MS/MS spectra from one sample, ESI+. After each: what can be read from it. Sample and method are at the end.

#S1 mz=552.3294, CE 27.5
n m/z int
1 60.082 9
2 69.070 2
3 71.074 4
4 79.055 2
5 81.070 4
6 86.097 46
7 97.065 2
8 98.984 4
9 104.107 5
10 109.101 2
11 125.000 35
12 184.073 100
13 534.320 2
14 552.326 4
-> Tentatively the lipid PC 18:1;O (C26H50NO9P, [M+H]+).
Annotated peaks: 552.326 C26H51NO9P+ precursor; 184.073 C5H15NO4P+; 125.000 C2H6O4P+; 104.107 C5H14NO+; 86.097 C5H12N+; 81.070 C6H9+; 60.082 C3H10N+

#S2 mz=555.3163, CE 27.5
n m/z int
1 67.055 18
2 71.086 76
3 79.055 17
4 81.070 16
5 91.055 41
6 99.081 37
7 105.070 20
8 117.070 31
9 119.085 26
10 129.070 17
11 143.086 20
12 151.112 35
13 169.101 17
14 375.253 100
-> Ion formula probably C29H47O10+.
Annotated peaks: 375.253 C23H35O4+; 169.101 C13H13+; 151.112 C10H15O+; 143.086 C11H11+; 129.070 C10H9+; 119.085 C9H11+; 117.070 C9H9+; 105.070 C8H9+; 99.081 C6H11O+; 91.055 C7H7+; 81.070 C6H9+; 79.055 C6H7+; 71.086 C5H11+; 67.055 C5H7+

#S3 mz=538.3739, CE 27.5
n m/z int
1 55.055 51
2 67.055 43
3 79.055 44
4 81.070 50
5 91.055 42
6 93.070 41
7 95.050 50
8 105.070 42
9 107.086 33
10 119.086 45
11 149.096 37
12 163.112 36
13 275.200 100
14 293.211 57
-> Ion formula probably C30H52NO7+.
Annotated peaks: 293.211 C18H29O3+; 275.200 C18H27O2+; 163.112 C11H15O+; 149.096 C10H13O+; 119.086 C9H11+; 107.086 C8H11+; 105.070 C8H9+; 95.050 C6H7O+; 93.070 C7H9+; 91.055 C7H7+; 81.070 C6H9+; 79.055 C6H7+; 67.055 C5H7+; 55.055 C4H7+

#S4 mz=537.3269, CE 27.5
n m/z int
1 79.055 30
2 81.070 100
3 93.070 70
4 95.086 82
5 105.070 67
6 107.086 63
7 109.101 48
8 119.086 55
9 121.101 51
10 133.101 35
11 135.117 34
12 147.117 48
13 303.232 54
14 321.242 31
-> Candidate ion formulas, none certain: C26H49O11+ 0.77. If right, neutral C26H48O11, [M+H]+. If C26H49O11+: main product ions: 147.117 C11H15+, 135.117 C10H15+, 133.101 C10H13+, 121.101 C9H13+, 119.086 C9H11+, 109.101 C8H13+, 107.086 C8H11+, 105.070 C8H9+, 95.086 C7H11+, 93.070 C7H9+, 81.070 C6H9+, 79.055 C6H7+.

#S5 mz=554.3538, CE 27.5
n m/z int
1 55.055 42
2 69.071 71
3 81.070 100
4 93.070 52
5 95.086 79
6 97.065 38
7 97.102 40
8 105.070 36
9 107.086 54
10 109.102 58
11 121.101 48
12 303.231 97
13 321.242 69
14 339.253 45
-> Ion formula probably C26H52NO11+.
Annotated peaks: 303.231 C20H31O2+; 121.101 C9H13+; 109.102 C8H13+; 107.086 C8H11+; 105.070 C8H9+; 97.102 C7H13+; 97.065 C6H9O+; 95.086 C7H11+; 93.070 C7H9+; 81.070 C6H9+; 69.071 C5H9+; 55.055 C4H7+

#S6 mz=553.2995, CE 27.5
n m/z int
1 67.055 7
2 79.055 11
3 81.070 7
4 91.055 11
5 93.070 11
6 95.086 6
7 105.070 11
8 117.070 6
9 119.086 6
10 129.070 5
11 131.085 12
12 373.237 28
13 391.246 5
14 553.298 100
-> Candidate ion formulas, none certain: C29H45O10+ 0.25. Neutral losses: C6H12O6 to 373.237. Small ions: 131.085 C10H11+, 129.070 C10H9+, 119.086 C9H11+, 117.070 C9H9+, 105.070 C8H9+, 95.086 C7H11+, 93.070 C7H9+, 91.055 C7H7+, 81.070 C6H9+, 79.055 C6H7+.

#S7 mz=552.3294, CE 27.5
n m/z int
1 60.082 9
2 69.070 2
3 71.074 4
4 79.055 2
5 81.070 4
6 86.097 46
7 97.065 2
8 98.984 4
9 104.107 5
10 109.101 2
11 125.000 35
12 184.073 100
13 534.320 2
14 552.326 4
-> Tentatively the lipid PC 18:1;O (C26H50NO9P, [M+H]+).
Annotated peaks: 552.326 C26H51NO9P+ precursor; 184.073 C5H15NO4P+; 125.000 C2H6O4P+; 104.107 C5H14NO+; 86.097 C5H12N+; 81.070 C6H9+; 60.082 C3H10N+

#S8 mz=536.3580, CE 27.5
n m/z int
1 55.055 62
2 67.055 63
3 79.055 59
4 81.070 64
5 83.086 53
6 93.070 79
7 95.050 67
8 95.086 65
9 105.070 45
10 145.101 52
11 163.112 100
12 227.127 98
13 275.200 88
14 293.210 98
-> Ion formula probably C30H50NO7+. The call may need more than this one scan.
Annotated peaks: 275.200 C18H27O2+; 227.127 C12H19O4+; 163.112 C11H15O+; 145.101 C11H13+; 105.070 C8H9+; 95.086 C7H11+; 95.050 C6H7O+; 93.070 C7H9+; 83.086 C6H11+; 81.070 C6H9+; 79.055 C6H7+; 67.055 C5H7+; 55.055 C4H7+

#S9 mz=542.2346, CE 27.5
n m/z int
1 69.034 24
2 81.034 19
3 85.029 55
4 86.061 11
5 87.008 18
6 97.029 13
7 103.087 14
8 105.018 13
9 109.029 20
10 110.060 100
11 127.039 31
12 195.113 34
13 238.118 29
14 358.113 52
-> Candidate ion formulas, none certain: C24H36N3O11+ 0.12. Small ions: 127.039 C6H7O3+, 110.060 C6H8NO+, 109.029 C6H5O2+, 105.018 C3H5O4+, 103.087 C4H11N2O+, 97.029 C5H5O2+, 87.008 C3H3O3+, 86.061 C4H8NO+, 85.029 C4H5O2+, 81.034 C5H5O+.

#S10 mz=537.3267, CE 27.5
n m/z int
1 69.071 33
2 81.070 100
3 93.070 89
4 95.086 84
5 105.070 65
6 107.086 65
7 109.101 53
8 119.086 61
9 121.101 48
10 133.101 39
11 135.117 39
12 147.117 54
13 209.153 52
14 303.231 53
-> Small ions: 147.117 C11H15+, 135.117 C10H15+, 133.101 C10H13+, 121.101 C9H13+, 119.086 C9H11+, 109.101 C8H13+, 107.086 C8H11+, 105.070 C8H9+, 95.086 C7H11+, 93.070 C7H9+, 81.070 C6H9+.

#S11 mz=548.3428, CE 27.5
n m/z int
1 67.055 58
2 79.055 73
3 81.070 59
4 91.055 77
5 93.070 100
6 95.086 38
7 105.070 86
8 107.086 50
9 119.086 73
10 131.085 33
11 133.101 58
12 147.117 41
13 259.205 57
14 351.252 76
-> Tentatively the lipid MGMG 18:3;O (C27H46O10, [M+NH4]+).
Annotated peaks: 351.252 C21H35O4+; 259.205 C18H27O+; 147.117 C11H15+; 133.101 C10H13+; 131.085 C10H11+; 119.086 C9H11+; 107.086 C8H11+; 105.070 C8H9+; 95.086 C7H11+; 93.070 C7H9+; 91.055 C7H7+; 81.070 C6H9+; 79.055 C6H7+; 67.055 C5H7+

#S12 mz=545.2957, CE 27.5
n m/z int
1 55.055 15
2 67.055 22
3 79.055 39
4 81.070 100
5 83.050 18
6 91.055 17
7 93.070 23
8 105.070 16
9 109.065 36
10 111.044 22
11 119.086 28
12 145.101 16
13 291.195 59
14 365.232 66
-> Tentatively the lipid MGMG 18:4;O2 (C27H44O11, [M+H]+).
Annotated peaks: 365.232 C21H33O5+; 291.195 C18H27O3+; 145.101 C11H13+; 119.086 C9H11+; 111.044 C6H7O2+; 109.065 C7H9O+; 105.070 C8H9+; 93.070 C7H9+; 91.055 C7H7+; 83.050 C5H7O+; 81.070 C6H9+; 79.055 C6H7+; 67.055 C5H7+; 55.055 C4H7+

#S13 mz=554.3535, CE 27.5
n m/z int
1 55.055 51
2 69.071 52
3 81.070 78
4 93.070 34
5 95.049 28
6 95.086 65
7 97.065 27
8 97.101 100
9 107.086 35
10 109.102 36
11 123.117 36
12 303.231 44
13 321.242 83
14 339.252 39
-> Small ions: 123.117 C9H15+, 109.102 C8H13+, 107.086 C8H11+, 97.101 C7H13+, 97.065 C6H9O+, 95.086 C7H11+, 95.049 C6H7O+, 93.070 C7H9+, 81.070 C6H9+.

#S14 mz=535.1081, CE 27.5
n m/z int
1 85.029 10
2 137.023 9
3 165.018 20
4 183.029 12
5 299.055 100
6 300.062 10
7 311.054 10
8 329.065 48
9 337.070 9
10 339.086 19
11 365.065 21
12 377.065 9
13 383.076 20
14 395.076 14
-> [M+H]+ of C24H22O14; a weak lead is O=C(O)CC(=O)OCC1OC(c2c(O)cc3oc(-c4ccc(O)c(O)c4)cc(=O)c3c2O)C(O)C(O)C1O or something close to it. Likely class: Flavonoids.
Ranked candidates for C24H22O14 [M+H]+: O=C(O)CC(=O)OCC1OC(c2c(O)cc3oc(-c4ccc(O)c(O)c4)cc(=O)c3c2O)C(O)C(O)C1O (0.27); O=C(O)CC(=O)OCC1OC(c2c(O)cc(O)c3c(=O)cc(-c4ccc(O)c(O)c4)oc23)C(O)C(O)C1O (in silico) (0.03); something else (0.70)
Annotated peaks: 395.076 C21H15O8+; 383.076 C20H15O8+; 377.065 C21H13O7+; 365.065 C20H13O7+; 339.086 C19H15O6+; 337.070 C19H13O6+; 329.065 C17H13O7+; 311.054 C17H11O6+; 299.055 C16H11O6+; 183.029 C8H7O5+; 165.018 C8H5O4+; 137.023 C7H5O3+; 85.029 C4H5O2+

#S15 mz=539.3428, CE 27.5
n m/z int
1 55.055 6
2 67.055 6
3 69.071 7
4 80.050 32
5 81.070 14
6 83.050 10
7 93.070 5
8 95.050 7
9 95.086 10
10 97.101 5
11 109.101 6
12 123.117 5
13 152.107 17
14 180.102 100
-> Small ions: 152.107 C9H14NO+, 123.117 C9H15+, 109.101 C8H13+, 97.101 C7H13+, 95.086 C7H11+, 95.050 C6H7O+, 93.070 C7H9+, 83.050 C5H7O+, 81.070 C6H9+, 80.050 C5H6N+.

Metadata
Species named by the depositors: Alsophila spinulosa
MS platform: Q Exactive
Title: Reference metabolome of Alsophila spinulosa, several tissues, redundant spectra removed
